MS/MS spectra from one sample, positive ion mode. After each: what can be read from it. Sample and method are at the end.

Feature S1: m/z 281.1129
70.9210|119 / 107.0486|72 = C7H7O+ / 113.0519|54 / 129.0653|111 = C5H9N2O2+ / 130.0495|621 = C5H8NO3+ /
143.0352|108 / 191.7682|105 / 193.2318|70 / 236.0926|95 / 262.7167|54 /
263.1022|270 = C13H15N2O4+ (loss of H2O) / 264.0866|702 = C13H14NO5+ (loss of NH3) / 265.0195|999 / 266.9986|99
Assignment: Composition C13H17N2O5+; not identified further. A better scan would help confirm this. Observed at 164 s.

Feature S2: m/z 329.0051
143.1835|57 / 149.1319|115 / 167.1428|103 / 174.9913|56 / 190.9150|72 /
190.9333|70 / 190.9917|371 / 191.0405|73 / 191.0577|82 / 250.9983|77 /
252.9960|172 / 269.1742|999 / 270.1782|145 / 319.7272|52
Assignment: Unassigned. Observed at 514 s.

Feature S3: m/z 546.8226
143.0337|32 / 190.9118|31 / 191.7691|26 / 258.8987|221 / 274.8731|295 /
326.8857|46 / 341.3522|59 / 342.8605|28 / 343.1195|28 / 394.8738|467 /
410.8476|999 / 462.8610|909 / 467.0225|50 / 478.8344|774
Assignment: Reads as inorganic or metal-containing ion. Observed at 55 s.

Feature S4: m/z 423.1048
143.1850|55 / 191.9712|36 / 193.2354|42 / 239.7807|27 / 262.7037|52 /
308.0127|26 / 319.7427|27 / 335.1255|999 = C19H20NaO4+ (loss of C2O4) / 341.3453|198 / 341.3927|25 /
343.1244|52 / 348.9565|29 / 351.1137|31 / 379.1161|113
Assignment: Best ion formula, uncertain: C21H20NaO8+. Observed at 286 s.

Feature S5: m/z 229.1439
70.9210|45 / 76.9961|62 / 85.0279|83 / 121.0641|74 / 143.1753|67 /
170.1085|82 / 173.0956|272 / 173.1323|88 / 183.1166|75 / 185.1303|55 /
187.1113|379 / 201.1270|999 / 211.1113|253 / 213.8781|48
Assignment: Best ion formula, uncertain: C12H21O4+. A better scan would help confirm this. Some main peaks are unassigned, so the spectrum may be mixed. Observed at 441 s.

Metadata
Species: Homo sapiens
Mass spectrometer: LTQ Orbitrap
Study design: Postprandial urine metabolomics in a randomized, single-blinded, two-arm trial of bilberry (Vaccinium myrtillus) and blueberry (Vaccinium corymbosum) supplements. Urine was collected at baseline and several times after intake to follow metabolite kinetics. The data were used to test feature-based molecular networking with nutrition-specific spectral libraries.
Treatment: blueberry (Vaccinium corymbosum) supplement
Material: urine
Method: positive ionization, DDA, LTQ Orbitrap
Time: 120 min
Study: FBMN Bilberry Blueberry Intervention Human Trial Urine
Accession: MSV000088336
